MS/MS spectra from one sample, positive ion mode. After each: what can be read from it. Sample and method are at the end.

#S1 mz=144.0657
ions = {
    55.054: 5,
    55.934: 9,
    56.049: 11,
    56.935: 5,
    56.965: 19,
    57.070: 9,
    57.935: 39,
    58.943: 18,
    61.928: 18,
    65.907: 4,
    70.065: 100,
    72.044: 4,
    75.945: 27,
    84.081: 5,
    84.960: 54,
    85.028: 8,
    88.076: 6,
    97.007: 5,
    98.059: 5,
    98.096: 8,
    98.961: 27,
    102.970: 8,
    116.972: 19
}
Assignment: The ion is C6H10NO3+. This ion alone may not settle the call. Some main peaks are unassigned, so the spectrum may be mixed. Elutes at 1.3 min.

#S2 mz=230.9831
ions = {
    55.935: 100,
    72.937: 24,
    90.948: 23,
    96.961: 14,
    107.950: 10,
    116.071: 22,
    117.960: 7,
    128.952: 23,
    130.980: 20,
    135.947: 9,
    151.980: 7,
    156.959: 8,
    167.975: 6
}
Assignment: Likely inorganic or metal-containing ion. Confidence 0.80. Elutes at 1.3 min.

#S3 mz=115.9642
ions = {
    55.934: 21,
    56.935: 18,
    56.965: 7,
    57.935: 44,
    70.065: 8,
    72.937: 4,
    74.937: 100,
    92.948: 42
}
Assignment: Reads as nickel adduct ion (NiC2H4NO+). Confidence 0.86. Elutes at 1.4 min.

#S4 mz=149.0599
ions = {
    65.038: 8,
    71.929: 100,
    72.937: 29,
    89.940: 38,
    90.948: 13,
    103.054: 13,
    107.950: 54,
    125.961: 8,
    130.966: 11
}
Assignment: Ion formula probably C9H9O2+. Some main peaks are unassigned, so the spectrum may be mixed. Elutes at 1.6 min.

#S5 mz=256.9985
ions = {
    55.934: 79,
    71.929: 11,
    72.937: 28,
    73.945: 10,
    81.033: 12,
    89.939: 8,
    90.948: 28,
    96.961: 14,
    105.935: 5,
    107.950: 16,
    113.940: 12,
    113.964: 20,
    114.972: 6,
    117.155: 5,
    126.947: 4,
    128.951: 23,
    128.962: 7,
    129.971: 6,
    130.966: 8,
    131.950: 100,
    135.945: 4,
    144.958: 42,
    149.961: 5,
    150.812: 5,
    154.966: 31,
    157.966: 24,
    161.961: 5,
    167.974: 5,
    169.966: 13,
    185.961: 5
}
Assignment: Likely inorganic or metal-containing ion. Confidence 0.80. Elutes at 1.6 min.

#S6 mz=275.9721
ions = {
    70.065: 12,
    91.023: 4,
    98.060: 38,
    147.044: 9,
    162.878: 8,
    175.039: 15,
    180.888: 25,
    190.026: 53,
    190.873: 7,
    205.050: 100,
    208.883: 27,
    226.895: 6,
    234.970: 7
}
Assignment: Reads as iron adduct ion (FeC8H11NO4Cl+). Confidence 0.51. Elutes at 2.0 min.

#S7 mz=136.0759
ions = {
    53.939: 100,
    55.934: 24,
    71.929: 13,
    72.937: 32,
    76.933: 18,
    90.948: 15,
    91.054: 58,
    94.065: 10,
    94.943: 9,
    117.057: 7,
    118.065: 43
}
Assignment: The ion is C8H10NO+. Some main peaks are unassigned, so the spectrum may be mixed. Elutes at 2.3 min.

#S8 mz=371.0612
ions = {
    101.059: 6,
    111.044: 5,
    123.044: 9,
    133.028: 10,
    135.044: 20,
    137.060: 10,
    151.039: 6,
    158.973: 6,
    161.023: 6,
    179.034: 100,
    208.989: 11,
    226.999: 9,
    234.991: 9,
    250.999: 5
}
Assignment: C15H15O11+; most likely C15H14O11 as [M+H]+. No structure assigned. Confidence 0.90. Elutes at 2.4 min.
Annotated peaks: 179.034 C9H7O4+; 161.023 C9H5O3+; 151.039 C8H7O3+; 137.060 C8H9O2+; 135.044 C8H7O2+; 133.028 C8H5O2+; 123.044 C7H7O2+; 111.044 C6H7O2+; 101.059 C5H9O2+

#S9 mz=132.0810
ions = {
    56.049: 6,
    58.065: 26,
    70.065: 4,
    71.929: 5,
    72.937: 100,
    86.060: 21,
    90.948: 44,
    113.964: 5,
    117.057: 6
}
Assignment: The ion is C9H10N+. Possibly formed in the source. Some main peaks are unassigned, so the spectrum may be mixed. Elutes at 2.6 min.

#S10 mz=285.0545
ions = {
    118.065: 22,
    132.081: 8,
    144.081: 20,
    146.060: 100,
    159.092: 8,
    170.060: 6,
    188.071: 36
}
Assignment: Likely 3-(1H-indol-3-yl)-2-(sulfoamino)propanoic acid, O=C(O)C(Cc1c[nH]c2ccccc12)NS(=O)(=O)O (C11H12N2O5S, [M+H]+). Confidence 0.73. Elutes at 2.6 min.
Annotated peaks: 188.071 C11H10NO2+ (loss of H3NO3S); 159.092 C10H11N2+ tryptophan immonium; 146.060 C9H8NO+; 144.081 C10H10N+; 132.081 C9H10N+; 118.065 C8H8N+
Candidates for C11H12N2O5S [M+H]+, with the chance of each: 3-(1H-indol-3-yl)-2-(sulfoamino)propanoic acid, O=C(O)C(Cc1c[nH]c2ccccc12)NS(=O)(=O)O, p=0.73; not listed, p=0.27

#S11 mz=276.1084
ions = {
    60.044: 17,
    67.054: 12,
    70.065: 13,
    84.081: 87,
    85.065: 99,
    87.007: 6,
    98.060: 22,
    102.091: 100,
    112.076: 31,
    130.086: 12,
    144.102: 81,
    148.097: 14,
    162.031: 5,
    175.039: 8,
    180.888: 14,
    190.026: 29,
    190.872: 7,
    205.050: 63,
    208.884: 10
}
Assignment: C11H18NO7+; most likely C11H17NO7 as [M+H]+. No structure assigned. Class: Carboxylic acids and derivatives. Confidence 0.88. Elutes at 2.7 min.
Annotated peaks: 205.050 C11H9O4+ (loss of H9NO3); 190.026 C10H6O4+•; 175.039 C10H7O3+; 148.097 C6H14NO3+; 144.102 C7H14NO2+; 130.086 C6H12NO2+; 112.076 C6H10NO+; 102.091 C5H12NO+; 98.060 C5H8NO+; 87.007 C3H3O3+; 85.065 C5H9O+; 84.081 C5H10N+; 70.065 C4H8N+; 67.054 C5H7+; 60.044 C2H6NO+

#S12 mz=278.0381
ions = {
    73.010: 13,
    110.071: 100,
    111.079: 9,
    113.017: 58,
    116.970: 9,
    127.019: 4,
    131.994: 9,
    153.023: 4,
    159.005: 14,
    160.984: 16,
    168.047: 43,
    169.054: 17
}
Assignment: Fragments with one fitting formula: 110.071 C5H8N3+. Often a marker: 110.071 (histidine immonium); isomers are possible. Candidate ion formulas, none certain: C7H12N5O3S2+ 0.25. Elutes at 2.8 min.

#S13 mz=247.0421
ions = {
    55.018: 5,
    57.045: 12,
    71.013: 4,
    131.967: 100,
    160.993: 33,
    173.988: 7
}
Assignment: Likely Thiamethoxam desnitro, CN1COCN(Cc2cnc(Cl)s2)C1=N or a close isomer (C8H11ClN4OS, [M+H]+). Class: Azoles. Confidence 0.88. Elutes at 2.9 min.
Annotated peaks: 173.988 C5H5ClN3S+ (loss of C3H7NO); 160.993 C5H6ClN2S+ (loss of C3H6N2O); 131.967 C4H3ClNS+; 57.045 C2H5N2+; 55.018 C3H3O+
Candidates for C8H11ClN4OS [M+H]+, with the chance of each: Thiamethoxam desnitro, CN1COCN(Cc2cnc(Cl)s2)C1=N, p=0.47; CN1COCN(Cc2csc(Cl)n2)C1=N (in silico), p=0.03; not listed, p=0.50

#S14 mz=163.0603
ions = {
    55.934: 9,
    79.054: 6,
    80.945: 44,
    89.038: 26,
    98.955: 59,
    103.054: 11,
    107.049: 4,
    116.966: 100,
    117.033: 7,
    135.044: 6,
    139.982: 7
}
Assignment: The ion is C6H11O5+. Some main peaks are unassigned, so the spectrum may be mixed. Elutes at 3.0 min.

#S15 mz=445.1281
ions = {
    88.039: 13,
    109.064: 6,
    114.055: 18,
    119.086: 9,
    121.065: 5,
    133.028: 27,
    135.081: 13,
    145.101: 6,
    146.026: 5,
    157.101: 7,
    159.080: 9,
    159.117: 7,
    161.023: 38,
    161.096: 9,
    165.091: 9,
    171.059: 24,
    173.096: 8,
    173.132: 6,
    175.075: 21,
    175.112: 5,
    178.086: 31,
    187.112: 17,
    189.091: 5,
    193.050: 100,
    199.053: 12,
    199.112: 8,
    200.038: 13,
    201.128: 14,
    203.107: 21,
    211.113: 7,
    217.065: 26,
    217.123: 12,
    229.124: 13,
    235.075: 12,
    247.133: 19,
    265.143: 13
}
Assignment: Candidate ion formulas, none certain: C18H25N2O9S+ 0.73. The first would be C18H24N2O9S as [M+H]+. If C18H25N2O9S+: assigned ions: 265.143 C15H21O4+, 247.133 C15H19O3+, 217.123 C14H17O2+, 203.107 C13H15O2+, 201.128 C14H17O+, 200.038 C8H10NO3S+, 199.112 C14H15O+, 193.050 C10H9O4+, 189.091 C12H13O2+, 187.112 C13H15O+, 178.086 C10H12NO2+, 175.112 C12H15O+, 175.075 C11H11O2+, 173.132 C13H17+, 173.096 C12H13O+, 171.059 C7H11N2OS+, 165.091 C10H13O2+, 161.096 C11H13O+, 161.023 C9H5O3+, 159.117 C12H15+, 159.080 C11H11O+, 157.101 C12H13+, 146.026 C5H8NO2S+, 145.101 C11H13+, 135.081 C9H11O+, 133.028 C8H5O2+, 121.065 C8H9O+, 119.086 C9H11+, 114.055 C5H8NO2+, 109.064 C7H9O+, 88.039 C3H6NO2+. Elutes at 3.1 min.

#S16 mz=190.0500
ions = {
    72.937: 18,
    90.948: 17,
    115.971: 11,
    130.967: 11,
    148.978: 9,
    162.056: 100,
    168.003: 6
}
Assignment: Ion formula probably C10H8NO3+. Elutes at 3.1 min.

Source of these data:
Source: Piper
Mass spectrometer: Orbitrap ID-X
Preparation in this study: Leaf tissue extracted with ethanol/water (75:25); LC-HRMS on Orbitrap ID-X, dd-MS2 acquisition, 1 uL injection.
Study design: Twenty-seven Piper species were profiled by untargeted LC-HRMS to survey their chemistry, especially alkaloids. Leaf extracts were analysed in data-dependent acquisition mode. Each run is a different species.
Material: leaf
Extract: ethanol/water 75:25
Method: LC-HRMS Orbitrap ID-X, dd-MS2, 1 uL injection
Project: Piper Plants LC-HRMS Screening
